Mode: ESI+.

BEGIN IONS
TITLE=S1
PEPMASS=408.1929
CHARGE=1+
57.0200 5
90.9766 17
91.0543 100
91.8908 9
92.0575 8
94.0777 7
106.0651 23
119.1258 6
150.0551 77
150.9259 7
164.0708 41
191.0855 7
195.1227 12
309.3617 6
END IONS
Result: Best ion formula, uncertain: C23H26N3O4+. Likely class: Benzene and substituted derivatives. Observed at 5.0 min.
Peaks:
91.0543: C7H7+
106.0651: C7H8N+
150.0551: C8H8NO2+
164.0708: C9H10NO2+
191.0855: C15H11+

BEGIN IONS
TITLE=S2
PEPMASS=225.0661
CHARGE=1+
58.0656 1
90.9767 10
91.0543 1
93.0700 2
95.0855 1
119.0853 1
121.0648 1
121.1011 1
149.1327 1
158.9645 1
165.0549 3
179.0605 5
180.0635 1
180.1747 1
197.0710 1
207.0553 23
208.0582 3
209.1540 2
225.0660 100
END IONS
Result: [M+H]+ of C13H8N2O2; best candidate, uncertain: phenazine-1-carboxylic acid, O=C(O)c1cccc2nc3ccccc3nc12. Likely class: Diazanaphthalenes. Observed at 3.6 min.
Candidates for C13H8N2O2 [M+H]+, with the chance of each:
phenazine-1-carboxylic acid, O=C(O)c1cccc2nc3ccccc3nc12 (0.53)
other (0.47)
Peaks:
179.0605: C12H7N2+ (CH2O2 lost)
197.0710: C12H9N2O+ (CO lost)
207.0553: C13H7N2O+ (H2O lost)
225.0660: C13H9N2O2+ precursor

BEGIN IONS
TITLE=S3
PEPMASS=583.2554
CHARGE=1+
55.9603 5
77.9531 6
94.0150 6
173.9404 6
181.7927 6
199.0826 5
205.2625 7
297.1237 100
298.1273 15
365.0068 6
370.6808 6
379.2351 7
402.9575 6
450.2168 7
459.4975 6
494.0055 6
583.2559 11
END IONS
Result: Ion C33H35N4O6+, likely [M+H]+ of C33H34N4O6; structure open. Observed at 4.1 min.
Peaks:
199.0826: C7H11N4O3+
297.1237: C17H17N2O3+
450.2168: C29H28N3O2+
583.2559: C33H35N4O6+ precursor

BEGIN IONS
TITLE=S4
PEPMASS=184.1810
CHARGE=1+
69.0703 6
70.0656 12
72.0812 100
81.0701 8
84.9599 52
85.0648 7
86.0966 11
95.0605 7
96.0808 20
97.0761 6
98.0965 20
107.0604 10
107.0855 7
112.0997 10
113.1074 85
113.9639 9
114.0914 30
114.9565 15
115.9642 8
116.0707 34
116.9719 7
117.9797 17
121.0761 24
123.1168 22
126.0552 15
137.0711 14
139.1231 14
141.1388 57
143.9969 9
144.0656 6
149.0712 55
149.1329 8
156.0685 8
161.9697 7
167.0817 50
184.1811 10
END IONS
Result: Best ion formula, uncertain: C10H22N3+. Observed at 3.6 min.
Candidates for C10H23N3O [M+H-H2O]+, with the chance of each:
N-[4-(4-aminobutylamino)butyl]acetamide, CC(=O)NCCCCNCCCCN (0.10)
other (0.90)
Peaks:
69.0703: C5H9+
70.0656: C4H8N+
72.0812: C4H10N+
81.0701: C6H9+
86.0966: C5H12N+ (C5H10N2 lost)
95.0605: C5H7N2+ (C5H15N lost)
96.0808: C6H10N+ (C4H12N2 lost)
97.0761: C5H9N2+ (C5H13N lost)
98.0965: C6H12N+ (C4H10N2 lost)
113.1074: C6H13N2+ (C4H9N lost)
123.1168: C9H15+ (CH7N3 lost)
139.1231: C8H15N2+ (C2H7N lost)
141.1388: C8H17N2+ (C2H5N lost)
184.1811: C10H22N3+ precursor

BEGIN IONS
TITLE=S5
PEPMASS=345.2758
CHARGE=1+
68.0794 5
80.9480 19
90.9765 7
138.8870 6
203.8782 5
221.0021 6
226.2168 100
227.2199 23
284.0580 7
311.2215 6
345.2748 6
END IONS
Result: Best ion formula, uncertain: C18H37N2O4+. This ion alone may not settle the call. Observed at 4.0 min.
Peaks:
226.2168: C14H28NO+
345.2748: C18H37N2O4+ precursor

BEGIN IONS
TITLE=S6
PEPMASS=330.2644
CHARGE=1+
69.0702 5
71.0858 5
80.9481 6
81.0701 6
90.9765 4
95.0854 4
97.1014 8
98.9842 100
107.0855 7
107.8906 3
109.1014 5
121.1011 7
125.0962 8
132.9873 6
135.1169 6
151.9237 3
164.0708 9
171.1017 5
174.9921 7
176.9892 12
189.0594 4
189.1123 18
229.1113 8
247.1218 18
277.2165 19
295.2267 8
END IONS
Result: Ion C18H36NO4+, likely [M+NH4]+ of C18H32O4; structure open. Some main peaks are unassigned, so the spectrum may be mixed. Observed at 4.5 min.

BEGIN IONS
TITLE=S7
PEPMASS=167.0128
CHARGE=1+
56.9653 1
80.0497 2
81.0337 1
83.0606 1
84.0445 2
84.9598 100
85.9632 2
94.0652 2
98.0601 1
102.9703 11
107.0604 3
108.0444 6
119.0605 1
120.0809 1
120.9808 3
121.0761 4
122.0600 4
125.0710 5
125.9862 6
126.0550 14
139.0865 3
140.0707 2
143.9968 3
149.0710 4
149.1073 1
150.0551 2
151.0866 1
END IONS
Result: Reads as calcium adduct ion (CaC5H7N2O2+). Observed at 1.8 min.

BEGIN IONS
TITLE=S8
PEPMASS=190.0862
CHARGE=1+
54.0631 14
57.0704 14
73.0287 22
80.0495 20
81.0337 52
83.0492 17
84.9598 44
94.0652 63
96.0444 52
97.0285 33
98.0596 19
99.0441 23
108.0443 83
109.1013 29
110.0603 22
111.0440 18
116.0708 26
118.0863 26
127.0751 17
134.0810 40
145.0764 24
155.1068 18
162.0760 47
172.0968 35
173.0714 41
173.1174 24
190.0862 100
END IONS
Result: Best ion formula, uncertain: C11H12NO2+. Possibly formed in the source. Observed at 1.7 min.
Peaks:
73.0287: C3H5O2+
80.0495: C5H6N+
81.0337: C5H5O+
83.0492: C5H7O+
94.0652: C6H8N+ (C5H4O2 lost)
96.0444: C5H6NO+ (C6H6O lost)
97.0285: C5H5O2+ (C6H7N lost)
98.0596: C5H8NO+ (C6H4O lost)
99.0441: C5H7O2+ (C6H5N lost)
108.0443: C6H6NO+ (C5H6O lost)
110.0603: C6H8NO+ (C5H4O lost)
111.0440: C6H7O2+ (C5H5N lost)
190.0862: C11H12NO2+ precursor

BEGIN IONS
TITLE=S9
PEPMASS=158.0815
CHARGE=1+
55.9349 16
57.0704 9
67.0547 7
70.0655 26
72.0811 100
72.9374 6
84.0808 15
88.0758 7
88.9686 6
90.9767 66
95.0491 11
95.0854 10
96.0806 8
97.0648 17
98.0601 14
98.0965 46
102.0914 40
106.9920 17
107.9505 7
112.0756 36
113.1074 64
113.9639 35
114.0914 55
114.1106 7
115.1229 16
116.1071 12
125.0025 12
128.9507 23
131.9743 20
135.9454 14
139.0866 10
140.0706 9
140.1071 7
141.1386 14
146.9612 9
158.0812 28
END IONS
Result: Ion C7H12NO3+, likely [M+H]+ of C7H11NO3; structure open. Observed at 4.4 min.
Peaks:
57.0704: C4H9+
67.0547: C5H7+ (C2H5NO3 lost)
70.0655: C4H8N+ (C3H4O3 lost)
72.0811: C4H10N+ (C3H2O3 lost)
84.0808: C5H10N+ (C2H2O3 lost)
88.0758: C4H10NO+ (C3H2O2 lost)
95.0491: C6H7O+ (CH5NO2 lost)
96.0806: C6H10N+ (CH2O3 lost)
97.0648: C6H9O+ (CH3NO2 lost)
98.0601: C5H8NO+ (C2H4O2 lost)
102.0914: C5H12NO+ (C2O2 lost)
112.0756: C6H10NO+ (CH2O2 lost)
114.0914: C6H12NO+ (CO2 lost)
140.0706: C7H10NO2+ (H2O lost)
158.0812: C7H12NO3+ precursor

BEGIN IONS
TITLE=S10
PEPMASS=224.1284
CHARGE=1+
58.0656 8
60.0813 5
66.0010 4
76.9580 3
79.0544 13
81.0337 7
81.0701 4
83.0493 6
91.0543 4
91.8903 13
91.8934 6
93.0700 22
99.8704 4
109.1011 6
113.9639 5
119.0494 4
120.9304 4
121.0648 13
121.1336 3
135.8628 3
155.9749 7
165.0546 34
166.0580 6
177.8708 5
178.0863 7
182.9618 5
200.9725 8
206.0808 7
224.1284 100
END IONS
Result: Best ion formula, uncertain: C12H18NO3+. Observed at 3.4 min.
Peaks:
58.0656: C3H8N+
60.0813: C3H10N+
79.0544: C6H7+
81.0337: C5H5O+
81.0701: C6H9+
83.0493: C5H7O+
91.0543: C7H7+
93.0700: C7H9+
109.1011: C8H13+
119.0494: C8H7O+
121.0648: C8H9O+
165.0546: C9H9O3+ (C3H9N lost)
178.0863: C10H12NO2+ (C2H6O lost)
224.1284: C12H18NO3+ precursor

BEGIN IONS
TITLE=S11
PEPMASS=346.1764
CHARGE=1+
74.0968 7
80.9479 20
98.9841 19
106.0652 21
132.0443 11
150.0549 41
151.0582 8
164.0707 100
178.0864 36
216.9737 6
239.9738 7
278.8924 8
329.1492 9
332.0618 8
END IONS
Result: Likely CCOC(=O)Nc1ccc(Cc2ccc(NC(=O)OC)cc2)cc1 (C18H20N2O4, [M+NH4]+). Likely class: Benzene and substituted derivatives. Observed at 4.4 min.
Candidates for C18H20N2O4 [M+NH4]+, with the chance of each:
CCOC(=O)Nc1ccc(Cc2ccc(NC(=O)OC)cc2)cc1 (0.73)
other (0.27)
Peaks:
74.0968: C4H12N+
106.0652: C7H8N+
132.0443: C8H6NO+
150.0549: C8H8NO2+ (*c1ccc(NC(=O)OC)cc1)
164.0707: C9H10NO2+
178.0864: C10H12NO2+ (*Cc1ccc(NC(=O)OCC)cc1)
329.1492: C18H21N2O4+ (NH3 lost)

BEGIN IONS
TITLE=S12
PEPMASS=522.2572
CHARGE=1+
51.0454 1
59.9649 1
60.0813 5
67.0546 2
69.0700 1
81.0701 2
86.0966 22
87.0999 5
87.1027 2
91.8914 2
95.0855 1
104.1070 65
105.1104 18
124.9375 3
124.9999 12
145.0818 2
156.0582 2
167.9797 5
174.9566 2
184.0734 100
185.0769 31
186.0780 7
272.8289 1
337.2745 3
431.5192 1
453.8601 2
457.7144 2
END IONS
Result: Low-mass fragments fit 104.1070 C5H14NO+, 86.0966 C5H12N+, 60.0813 C3H10N+. Observed at 4.9 min.

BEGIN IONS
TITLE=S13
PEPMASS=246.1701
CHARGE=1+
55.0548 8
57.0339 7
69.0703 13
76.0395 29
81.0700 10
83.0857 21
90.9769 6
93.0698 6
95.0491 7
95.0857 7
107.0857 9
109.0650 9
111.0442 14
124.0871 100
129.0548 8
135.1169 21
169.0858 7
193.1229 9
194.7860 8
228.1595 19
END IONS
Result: Ion formula C12H24NO4+; adduct and structure open. Likely class: Carboxylic acids and derivatives. Observed at 3.1 min.
Peaks:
55.0548: C4H7+
57.0339: C3H5O+
69.0703: C5H9+
76.0395: C2H6NO2+
81.0700: C6H9+
83.0857: C6H11+
93.0698: C7H9+
95.0491: C6H7O+
95.0857: C7H11+
107.0857: C8H11+
109.0650: C7H9O+
111.0442: C6H7O2+
129.0548: C6H9O3+
135.1169: C10H15+
169.0858: C9H13O3+ (C3H11NO lost)
193.1229: C12H17O2+ (2 H2O + NH3 lost)
228.1595: C12H22NO3+ (H2O lost)

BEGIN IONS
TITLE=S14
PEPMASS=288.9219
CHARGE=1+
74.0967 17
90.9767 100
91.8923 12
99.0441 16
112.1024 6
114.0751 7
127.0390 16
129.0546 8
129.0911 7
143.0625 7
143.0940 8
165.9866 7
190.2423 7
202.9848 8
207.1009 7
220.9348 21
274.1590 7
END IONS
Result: Reads as inorganic or metal-containing ion. Observed at 2.8 min.

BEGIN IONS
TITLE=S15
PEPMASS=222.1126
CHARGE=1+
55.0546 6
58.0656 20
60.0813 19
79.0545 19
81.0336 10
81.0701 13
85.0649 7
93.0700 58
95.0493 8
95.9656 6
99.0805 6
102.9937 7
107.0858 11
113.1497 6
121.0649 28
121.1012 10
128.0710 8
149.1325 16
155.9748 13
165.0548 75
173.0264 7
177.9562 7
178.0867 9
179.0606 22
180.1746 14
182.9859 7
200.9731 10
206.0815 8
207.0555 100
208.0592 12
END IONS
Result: Ion C12H16NO3+, likely [M+H]+ of C12H15NO3; structure open. Observed at 3.7 min.
Peaks:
55.0546: C4H7+
58.0656: C3H8N+
60.0813: C3H10N+
79.0545: C6H7+
81.0336: C5H5O+
81.0701: C6H9+
85.0649: C5H9O+
93.0700: C7H9+
95.0493: C6H7O+
99.0805: C6H11O+
107.0858: C8H11+
121.0649: C8H9O+
121.1012: C9H13+
128.0710: C6H10NO2+ (C6H6O lost)
165.0548: C9H9O3+ (C3H7N lost)
178.0867: C10H12NO2+ (C2H4O lost)
206.0815: C11H12NO3+ (CH4 lost)

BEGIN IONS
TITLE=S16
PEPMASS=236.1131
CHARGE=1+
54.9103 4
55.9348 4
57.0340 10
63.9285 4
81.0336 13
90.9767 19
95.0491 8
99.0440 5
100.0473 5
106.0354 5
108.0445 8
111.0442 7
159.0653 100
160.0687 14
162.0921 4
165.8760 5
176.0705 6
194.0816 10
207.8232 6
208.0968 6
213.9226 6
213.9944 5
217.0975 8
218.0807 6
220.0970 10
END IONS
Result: Best ion formula, uncertain: C9H18NO6+. Observed at 1.5 min.
Candidates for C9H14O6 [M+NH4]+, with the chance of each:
triacetin, CC(=O)OCC(COC(C)=O)OC(C)=O (0.26)
other (0.74)
Peaks:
57.0340: C3H5O+
81.0336: C5H5O+
95.0491: C6H7O+
99.0440: C5H7O2+
108.0445: C6H6NO+
111.0442: C6H7O2+
159.0653: C7H11O4+ (C2H7NO2 lost)

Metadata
Source: Homo sapiens
Instrument: Q Exactive
Sample: material: human milk
